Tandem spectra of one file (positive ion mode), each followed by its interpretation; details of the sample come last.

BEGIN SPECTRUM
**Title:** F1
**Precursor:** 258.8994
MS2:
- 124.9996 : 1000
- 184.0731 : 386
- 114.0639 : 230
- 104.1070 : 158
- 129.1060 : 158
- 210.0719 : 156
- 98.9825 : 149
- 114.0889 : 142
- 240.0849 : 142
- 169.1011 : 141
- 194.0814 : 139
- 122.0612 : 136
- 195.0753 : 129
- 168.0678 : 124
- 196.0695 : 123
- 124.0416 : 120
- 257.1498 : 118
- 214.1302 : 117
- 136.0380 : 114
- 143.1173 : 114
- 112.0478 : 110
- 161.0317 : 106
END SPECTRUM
No formula scored well. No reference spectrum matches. tR 0.3 min.

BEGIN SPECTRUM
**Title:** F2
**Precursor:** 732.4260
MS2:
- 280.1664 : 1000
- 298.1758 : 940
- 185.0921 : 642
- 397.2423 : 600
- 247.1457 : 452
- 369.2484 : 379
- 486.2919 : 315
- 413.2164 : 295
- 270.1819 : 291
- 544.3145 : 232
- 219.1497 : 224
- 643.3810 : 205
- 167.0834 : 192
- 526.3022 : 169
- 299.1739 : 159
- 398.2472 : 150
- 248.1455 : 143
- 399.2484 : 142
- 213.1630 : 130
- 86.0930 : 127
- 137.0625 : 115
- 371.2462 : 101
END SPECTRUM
Ion formula probably C36H58N7O9+. tR 3.9 min.
Peak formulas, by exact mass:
  185.0921 C8H13N2O3+
  213.1630 C16H21+
  219.1497 C13H19N2O+
  248.1455 C7H18N7O3+
  280.1664 C16H24O4+•
  298.1758 C14H24N3O4+
  299.1739 C16H21N5O+•
  371.2462 C23H33NO3+•
  397.2423 C18H37O9+
  413.2164 C21H33O8+
  486.2919 C22H40N5O7+
  526.3022 C28H40N5O5+
  544.3145 C30H44N2O7+•
  643.3810 C33H51N6O7+

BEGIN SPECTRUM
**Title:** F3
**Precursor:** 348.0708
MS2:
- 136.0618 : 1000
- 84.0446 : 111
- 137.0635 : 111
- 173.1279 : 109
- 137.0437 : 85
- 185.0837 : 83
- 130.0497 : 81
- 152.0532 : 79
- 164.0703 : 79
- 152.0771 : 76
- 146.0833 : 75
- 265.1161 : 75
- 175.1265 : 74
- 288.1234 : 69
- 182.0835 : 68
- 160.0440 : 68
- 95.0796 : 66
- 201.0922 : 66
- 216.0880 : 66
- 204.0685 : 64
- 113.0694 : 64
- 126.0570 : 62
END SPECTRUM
Ion formula probably C10H15N5O7P+. tR 0.4 min.
Peak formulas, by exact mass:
  84.0446 C4H6NO+
  130.0497 C5H8NO3+
  136.0618 C5H6N5+
Possible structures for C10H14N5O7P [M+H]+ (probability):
  adenosine 5'-monophosphate, Nc1ncnc2c1ncn2C1OC(COP(=O)(O)O)C(O)C1O, p=0.22
  2'-Adenylic acid, Nc1ncnc2c1ncn2C1OC(CO)C(O)C1OP(=O)(O)O, p=0.04
  none of these, p=0.74

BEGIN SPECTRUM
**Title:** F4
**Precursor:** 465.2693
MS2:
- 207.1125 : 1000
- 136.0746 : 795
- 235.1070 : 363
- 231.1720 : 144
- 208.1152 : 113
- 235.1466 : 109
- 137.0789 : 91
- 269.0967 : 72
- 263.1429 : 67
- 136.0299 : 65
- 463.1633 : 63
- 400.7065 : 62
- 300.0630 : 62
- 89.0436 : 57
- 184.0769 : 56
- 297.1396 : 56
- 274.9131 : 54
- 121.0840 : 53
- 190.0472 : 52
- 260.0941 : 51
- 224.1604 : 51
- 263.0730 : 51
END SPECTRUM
Ion C23H37N4O6+, likely [M+H]+ of C23H36N4O6; structure open. tR 3.2 min.
Peak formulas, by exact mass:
  207.1125 C11H15N2O2+
  224.1604 C8H22N3O4+
  231.1720 C14H21N3+•
  235.1070 C12H15N2O3+

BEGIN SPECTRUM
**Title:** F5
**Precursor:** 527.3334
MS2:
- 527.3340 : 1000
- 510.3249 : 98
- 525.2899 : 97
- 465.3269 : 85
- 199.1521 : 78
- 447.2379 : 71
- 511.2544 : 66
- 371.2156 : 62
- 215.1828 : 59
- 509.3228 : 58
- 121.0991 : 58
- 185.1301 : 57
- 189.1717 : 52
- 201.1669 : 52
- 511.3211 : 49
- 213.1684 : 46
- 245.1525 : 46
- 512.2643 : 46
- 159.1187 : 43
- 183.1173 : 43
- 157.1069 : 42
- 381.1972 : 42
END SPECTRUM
Ion formula probably C30H48NaO6+. tR 4.9 min.

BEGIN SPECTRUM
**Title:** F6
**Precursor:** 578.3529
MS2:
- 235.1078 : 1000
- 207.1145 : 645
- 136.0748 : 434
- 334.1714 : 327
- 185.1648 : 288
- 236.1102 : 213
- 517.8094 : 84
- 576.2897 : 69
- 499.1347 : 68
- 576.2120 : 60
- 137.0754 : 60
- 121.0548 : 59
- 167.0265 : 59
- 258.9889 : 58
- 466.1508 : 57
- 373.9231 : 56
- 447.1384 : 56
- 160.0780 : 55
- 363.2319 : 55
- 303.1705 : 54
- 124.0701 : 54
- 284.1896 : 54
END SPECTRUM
Ion C29H48N5O7+, likely [M+H]+ of C29H47N5O7; structure open. This scan alone may not settle the call. tR 3.8 min.
Peak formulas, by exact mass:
  136.0748 C8H10NO+
  185.1648 C10H21N2O+
  235.1078 C12H15N2O3+
  303.1705 C17H23N2O3+
  334.1714 C12H24N5O6+

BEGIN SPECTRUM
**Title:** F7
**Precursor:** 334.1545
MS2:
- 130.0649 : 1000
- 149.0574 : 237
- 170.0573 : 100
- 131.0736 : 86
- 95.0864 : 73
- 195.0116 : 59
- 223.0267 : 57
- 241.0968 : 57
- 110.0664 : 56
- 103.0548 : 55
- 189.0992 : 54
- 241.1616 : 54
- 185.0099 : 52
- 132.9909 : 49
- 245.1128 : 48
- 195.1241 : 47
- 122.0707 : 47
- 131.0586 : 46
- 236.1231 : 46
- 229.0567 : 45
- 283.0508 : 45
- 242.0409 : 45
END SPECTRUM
Ion C20H20N3O2+, likely [M+H]+ of C20H19N3O2; structure open. tR 4.0 min.
Peak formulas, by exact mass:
  103.0548 C8H7+
  122.0707 C6H8N3+
  130.0649 C9H8N+
  149.0574 C7H7N3O+•
  241.0968 C14H13N2O2+

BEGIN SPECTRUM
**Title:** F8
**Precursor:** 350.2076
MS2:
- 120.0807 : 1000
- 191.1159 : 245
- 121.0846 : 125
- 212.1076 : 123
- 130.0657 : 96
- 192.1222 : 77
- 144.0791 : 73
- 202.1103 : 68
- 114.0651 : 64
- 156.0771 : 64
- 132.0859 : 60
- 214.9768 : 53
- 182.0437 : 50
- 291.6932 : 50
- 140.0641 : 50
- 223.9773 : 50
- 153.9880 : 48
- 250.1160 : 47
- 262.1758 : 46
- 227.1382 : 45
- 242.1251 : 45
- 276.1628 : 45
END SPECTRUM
Ion C18H28N3O4+, likely [M+H]+ of C18H27N3O4; structure open. tR 3.2 min.
Peak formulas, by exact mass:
  114.0651 C4H8N3O+
  120.0807 C8H10N+
  130.0657 C9H8N+
  153.9880 C4N3O4+
  156.0771 C6H10N3O2+
  182.0437 C8H8NO4+
  227.1382 C11H19N2O3+
  262.1758 C11H24N3O4+
Possible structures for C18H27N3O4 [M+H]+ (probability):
  Phe-Ala-Leu, CC(C)CC(NC(=O)C(C)NC(=O)C(N)Cc1ccccc1)C(=O)O, p=0.07
  Ala-Phe-Leu, CC(C)CC(NC(=O)C(Cc1ccccc1)NC(=O)C(C)N)C(=O)O, p=0.07
  Phe-Ala-Ile, CCC(C)C(NC(=O)C(C)NC(=O)C(N)Cc1ccccc1)C(=O)O, p=0.07
  none of these, p=0.79

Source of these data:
Organism or sample type: Mus musculus
Mass spectrometer: impact
Extract: methanol-water (1:1)
Method: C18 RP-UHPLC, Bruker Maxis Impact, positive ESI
Material: caecum tissue
Health: healthy
Dataset: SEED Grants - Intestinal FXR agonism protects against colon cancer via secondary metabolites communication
